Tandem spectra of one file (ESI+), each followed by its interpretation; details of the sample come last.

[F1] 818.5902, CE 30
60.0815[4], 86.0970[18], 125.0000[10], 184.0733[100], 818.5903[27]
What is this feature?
Tentatively the lipid PC 36:2;O2 (C44H84NO10P, [M+H]+).
Fragment ions: m/z 818.5903 C44H85NO10P+ (precursor) | m/z 184.0733 C5H15NO4P+ | m/z 125.0000 C2H6O4P+ | m/z 86.0970 C5H12N+ | m/z 60.0815 C3H10N+

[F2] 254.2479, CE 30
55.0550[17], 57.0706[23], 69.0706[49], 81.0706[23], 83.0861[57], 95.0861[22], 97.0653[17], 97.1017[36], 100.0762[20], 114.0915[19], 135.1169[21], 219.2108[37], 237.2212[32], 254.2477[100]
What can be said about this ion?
Ion C16H32NO+, likely [M+H]+ of C16H31NO; structure open. Class: Fatty Acyls.
Fragment ions: m/z 254.2477 C16H32NO+ (precursor) | m/z 237.2212 C16H29O+ loss of NH3 | m/z 219.2108 C16H27+ loss of H2O + NH3 | m/z 135.1169 C10H15+ | m/z 114.0915 C6H12NO+ | m/z 100.0762 C5H10NO+ | m/z 97.1017 C7H13+ | m/z 97.0653 C6H9O+ | m/z 95.0861 C7H11+ | m/z 83.0861 C6H11+ | m/z 81.0706 C6H9+ | m/z 69.0706 C5H9+ | m/z 57.0706 C4H9+ | m/z 55.0550 C4H7+

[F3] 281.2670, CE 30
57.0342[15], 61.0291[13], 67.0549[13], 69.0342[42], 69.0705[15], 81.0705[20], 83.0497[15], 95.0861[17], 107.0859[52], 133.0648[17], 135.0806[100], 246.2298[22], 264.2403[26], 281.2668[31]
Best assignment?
Composition C18H34NO+; not identified further. Class: Fatty Acyls. The selected precursor is its M+1 isotope peak.

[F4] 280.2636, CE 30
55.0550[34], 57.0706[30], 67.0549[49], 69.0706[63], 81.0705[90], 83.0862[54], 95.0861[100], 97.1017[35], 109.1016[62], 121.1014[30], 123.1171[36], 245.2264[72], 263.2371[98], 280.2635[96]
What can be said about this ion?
Tentatively the lipid FA 18:2 amide (C18H33NO, [M+H]+).
Fragment ions: m/z 280.2635 C18H34NO+ (precursor) | m/z 263.2371 C18H31O+ loss of NH3 | m/z 245.2264 C18H29+ loss of H2O + NH3 | m/z 123.1171 C9H15+ | m/z 121.1014 C9H13+ | m/z 109.1016 C8H13+ | m/z 97.1017 C7H13+ | m/z 95.0861 C7H11+ | m/z 83.0862 C6H11+ | m/z 81.0705 C6H9+ | m/z 69.0706 C5H9+ | m/z 67.0549 C5H7+ | m/z 57.0706 C4H9+ | m/z 55.0550 C4H7+

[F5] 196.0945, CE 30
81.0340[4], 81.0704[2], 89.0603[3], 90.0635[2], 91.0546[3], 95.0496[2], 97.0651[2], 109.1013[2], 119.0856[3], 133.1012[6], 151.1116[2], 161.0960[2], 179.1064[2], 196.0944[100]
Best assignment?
Low-mass fragments fit 97.0651 C6H9O+, 89.0603 C4H9O2+, 81.0704 C6H9+.

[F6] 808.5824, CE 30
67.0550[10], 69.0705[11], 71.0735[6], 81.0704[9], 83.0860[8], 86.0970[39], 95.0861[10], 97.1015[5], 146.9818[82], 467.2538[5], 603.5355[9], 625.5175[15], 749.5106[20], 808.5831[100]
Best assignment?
Best ion formula, uncertain: C44H84NNaO8P+. Class: Glycerophospholipids.
Fragment ions: m/z 808.5831 C44H84NNaO8P+ (precursor) | m/z 749.5106 C41H75NaO8P+ loss of C3H9N | m/z 467.2538 C23H41NaO6P+ | m/z 146.9818 C2H5NaO4P+ | m/z 97.1015 C7H13+ | m/z 95.0861 C7H11+ | m/z 86.0970 C5H12N+ | m/z 83.0860 C6H11+ | m/z 81.0704 C6H9+ | m/z 69.0705 C5H9+ | m/z 67.0550 C5H7+

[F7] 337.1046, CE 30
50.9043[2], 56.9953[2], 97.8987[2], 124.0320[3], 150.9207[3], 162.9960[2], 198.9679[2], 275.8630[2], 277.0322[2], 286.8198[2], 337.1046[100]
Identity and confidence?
Composition C15H22KO6+; not identified further. This ion alone may not settle the call.

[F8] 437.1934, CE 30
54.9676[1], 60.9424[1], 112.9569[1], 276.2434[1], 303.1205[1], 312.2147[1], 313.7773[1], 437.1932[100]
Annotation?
Best ion formula, uncertain: C24H30NaO6+.

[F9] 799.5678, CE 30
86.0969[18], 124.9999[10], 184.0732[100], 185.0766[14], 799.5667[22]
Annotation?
Likely the lipid PC 36:4;O (C44H80NO9P, [M+H]+). The selected precursor is its M+1 isotope peak.

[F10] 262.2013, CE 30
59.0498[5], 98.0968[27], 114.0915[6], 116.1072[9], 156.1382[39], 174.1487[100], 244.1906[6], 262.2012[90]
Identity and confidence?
Ion C13H28NO4+, likely [M+H]+ of C13H27NO4; structure open.
Fragment ions: m/z 262.2012 C13H28NO4+ (precursor) | m/z 244.1906 C13H26NO3+ loss of H2O | m/z 174.1487 C9H20NO2+ loss of C4H8O2 | m/z 156.1382 C9H18NO+ | m/z 116.1072 C6H14NO+ | m/z 114.0915 C6H12NO+ | m/z 98.0968 C6H12N+ | m/z 59.0498 C3H7O+

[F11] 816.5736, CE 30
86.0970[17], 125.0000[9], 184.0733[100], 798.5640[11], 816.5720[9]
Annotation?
Best ion formula, uncertain: C44H83NO10P+. Class: Glycerophospholipids.
Fragment ions: m/z 816.5720 C44H83NO10P+ (precursor) | m/z 798.5640 C44H81NO9P+ loss of H2O | m/z 184.0733 C5H15NO4P+ | m/z 125.0000 C2H6O4P+ | m/z 86.0970 C5H12N+

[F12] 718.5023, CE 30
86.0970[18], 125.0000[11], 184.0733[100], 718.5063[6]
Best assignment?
Candidate ion formulas, none certain: C38H73NO9P+ (92% of fragment height). If right, neutral C38H72NO9P, [M+H]+. If C38H73NO9P+: peaks explained: 184.0733 C5H15NO4P+, 125.0000 C2H6O4P+, 86.0970 C5H12N+.

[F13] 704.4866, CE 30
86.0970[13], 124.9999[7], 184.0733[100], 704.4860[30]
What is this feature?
Candidate ion formulas, none certain: C37H71NO9P+ (91% of fragment height). If right, neutral C37H70NO9P, [M+H]+. If C37H71NO9P+: fragments: 184.0733 C5H15NO4P+, 124.9999 C2H6O4P+, 86.0970 C5H12N+.

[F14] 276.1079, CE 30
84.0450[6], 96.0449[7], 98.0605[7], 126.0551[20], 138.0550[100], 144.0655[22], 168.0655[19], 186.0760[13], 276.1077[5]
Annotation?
[M+H-H2O]+ of C11H19NO8, probably N-Acetylmuramic Acid, CC(=O)NC1C(O)OC(CO)C(O)C1OC(C)C(=O)O.
Fragment ions: m/z 276.1077 C11H18NO7+ (precursor) | m/z 186.0760 C8H12NO4+ loss of C3H6O3 | m/z 168.0655 C8H10NO3+ | m/z 144.0655 C6H10NO3+ | m/z 138.0550 C7H8NO2+ | m/z 126.0551 C6H8NO2+ | m/z 98.0605 C5H8NO+ | m/z 96.0449 C5H6NO+ | m/z 84.0450 C4H6NO+
Candidates, with the chance of each: 77% N-Acetylmuramic Acid, CC(=O)NC1C(O)OC(CO)C(O)C1OC(C)C(=O)O as [M+H-H2O]+ | 13% CC(O)=NC1C2OCC(O2)C(O)C1OC(C)C(=O)O as [M+H]+ | 10% other

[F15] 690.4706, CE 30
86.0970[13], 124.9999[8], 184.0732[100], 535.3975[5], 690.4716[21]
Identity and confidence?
Candidate ion formulas, none certain: C36H69NO9P+ (78% of fragment height). If right, neutral C36H68NO9P, [M+H]+. If C36H69NO9P+: fragments: 184.0732 C5H15NO4P+, 124.9999 C2H6O4P+, 86.0970 C5H12N+.

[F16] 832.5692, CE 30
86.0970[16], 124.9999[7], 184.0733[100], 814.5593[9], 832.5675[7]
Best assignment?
Ion C44H83NO11P+, likely [M+H]+ of C44H82NO11P; structure open. Class: Glycerophospholipids.
Fragment ions: m/z 832.5675 C44H83NO11P+ (precursor) | m/z 814.5593 C44H81NO10P+ loss of H2O | m/z 184.0733 C5H15NO4P+ | m/z 124.9999 C2H6O4P+ | m/z 86.0970 C5H12N+
Candidates for C44H82NO11P [M+H]+, with the chance of each: 11% p-isopgf2-pc, CCCCCCCCCCCCCCCC(=O)OCC(COP(=O)([O-])OCC[N+](C)(C)C)OC(=O)CCCC=CCC1C(O)CC(O)C1C=CC(O)CCCCC | 3% CCCCCCCCCCCCCCCC(=O)OC(COC(=O)CCCCCCC1C(O)CC(=O)C1C=CC(O)CCCCC)COP(=O)([O-])OCC[N+](C)(C)C | 86% other

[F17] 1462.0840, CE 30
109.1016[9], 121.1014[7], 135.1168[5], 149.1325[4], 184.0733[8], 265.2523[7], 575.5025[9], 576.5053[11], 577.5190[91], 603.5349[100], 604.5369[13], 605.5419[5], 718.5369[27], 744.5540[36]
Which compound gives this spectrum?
Low-mass fragments fit 135.1168 C10H15+, 121.1014 C9H13+, 109.1016 C8H13+.

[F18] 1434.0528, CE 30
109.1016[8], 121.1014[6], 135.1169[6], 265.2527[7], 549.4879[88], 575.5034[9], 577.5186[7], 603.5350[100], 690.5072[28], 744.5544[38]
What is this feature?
Low-mass fragments fit 135.1169 C10H15+, 121.1014 C9H13+, 109.1016 C8H13+.

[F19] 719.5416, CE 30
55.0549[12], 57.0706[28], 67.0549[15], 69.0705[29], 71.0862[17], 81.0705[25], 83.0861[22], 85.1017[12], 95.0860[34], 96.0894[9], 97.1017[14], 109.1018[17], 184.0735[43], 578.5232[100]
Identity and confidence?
Composition C39H77NO8P+; not identified further. Class: Glycerophospholipids. The selected precursor is its M+1 isotope peak.

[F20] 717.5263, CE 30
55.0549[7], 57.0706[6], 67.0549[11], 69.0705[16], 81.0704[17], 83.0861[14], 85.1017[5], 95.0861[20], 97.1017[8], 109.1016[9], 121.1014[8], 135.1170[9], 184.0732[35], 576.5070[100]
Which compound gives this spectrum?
Composition C39H75NO8P+; not identified further. Class: Glycerophospholipids. The selected precursor is its M+1 isotope peak.

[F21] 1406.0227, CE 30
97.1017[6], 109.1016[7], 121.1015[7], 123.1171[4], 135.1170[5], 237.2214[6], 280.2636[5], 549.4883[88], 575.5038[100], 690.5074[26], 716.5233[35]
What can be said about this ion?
Low-mass fragments fit 135.1170 C10H15+, 121.1015 C9H13+, 109.1016 C8H13+, 97.1017 C7H13+.

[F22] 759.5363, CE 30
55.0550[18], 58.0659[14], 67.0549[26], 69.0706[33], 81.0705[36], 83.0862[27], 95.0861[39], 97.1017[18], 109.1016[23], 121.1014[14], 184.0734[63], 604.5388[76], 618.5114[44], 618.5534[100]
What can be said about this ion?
Best ion formula, uncertain: C41H77NO9P+. The selected precursor is its M+1 isotope peak.

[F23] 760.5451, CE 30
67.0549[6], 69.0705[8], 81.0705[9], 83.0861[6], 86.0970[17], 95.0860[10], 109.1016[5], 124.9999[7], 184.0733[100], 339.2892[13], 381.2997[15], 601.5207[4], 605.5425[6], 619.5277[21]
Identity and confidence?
Mass differences fit C2H8NO4P to 619.5277. Low-mass fragments fit 95.0860 C7H11+, 86.0970 C5H12N+, 83.0861 C6H11+, 81.0705 C6H9+.

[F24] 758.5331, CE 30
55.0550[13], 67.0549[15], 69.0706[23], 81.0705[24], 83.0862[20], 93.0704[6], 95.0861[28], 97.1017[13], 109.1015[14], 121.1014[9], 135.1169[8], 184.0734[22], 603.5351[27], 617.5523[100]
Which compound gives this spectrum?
Best ion formula, uncertain: C41H77NO9P+.
Fragment ions: m/z 617.5523 C40H73O4+ | m/z 603.5351 C39H71O4+ | m/z 184.0734 C5H15NO4P+ | m/z 135.1169 C10H15+ | m/z 121.1014 C9H13+ | m/z 109.1015 C8H13+ | m/z 97.1017 C7H13+ | m/z 95.0861 C7H11+ | m/z 93.0704 C7H9+ | m/z 83.0862 C6H11+ | m/z 81.0705 C6H9+ | m/z 69.0706 C5H9+ | m/z 67.0549 C5H7+ | m/z 55.0550 C4H7+

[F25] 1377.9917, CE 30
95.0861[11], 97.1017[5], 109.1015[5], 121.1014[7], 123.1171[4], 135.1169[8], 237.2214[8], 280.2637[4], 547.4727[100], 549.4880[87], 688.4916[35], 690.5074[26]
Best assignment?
Low-mass fragments fit 135.1169 C10H15+, 121.1014 C9H13+, 109.1015 C8H13+, 97.1017 C7H13+, 95.0861 C7H11+.

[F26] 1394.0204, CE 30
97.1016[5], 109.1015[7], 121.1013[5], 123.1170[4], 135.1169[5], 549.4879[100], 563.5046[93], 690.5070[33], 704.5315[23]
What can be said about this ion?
Low-mass fragments fit 109.1015 C8H13+, 97.1016 C7H13+.

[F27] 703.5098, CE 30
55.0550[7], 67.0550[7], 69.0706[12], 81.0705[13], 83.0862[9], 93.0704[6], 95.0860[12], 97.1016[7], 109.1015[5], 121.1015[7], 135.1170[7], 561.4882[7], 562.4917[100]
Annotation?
Composition C38H73NO8P+; not identified further. The selected precursor is its M+1 isotope peak.

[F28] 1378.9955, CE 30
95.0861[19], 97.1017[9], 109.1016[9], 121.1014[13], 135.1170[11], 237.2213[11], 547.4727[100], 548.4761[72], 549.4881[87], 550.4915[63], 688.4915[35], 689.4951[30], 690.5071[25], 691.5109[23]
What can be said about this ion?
Low-mass fragments fit 135.1170 C10H15+, 121.1014 C9H13+, 109.1016 C8H13+, 97.1017 C7H13+, 95.0861 C7H11+.

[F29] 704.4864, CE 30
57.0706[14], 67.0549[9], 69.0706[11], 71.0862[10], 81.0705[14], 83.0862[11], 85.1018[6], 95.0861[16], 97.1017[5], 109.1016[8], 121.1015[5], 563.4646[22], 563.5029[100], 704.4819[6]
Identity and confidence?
Best ion formula, uncertain: C37H71NO9P+.
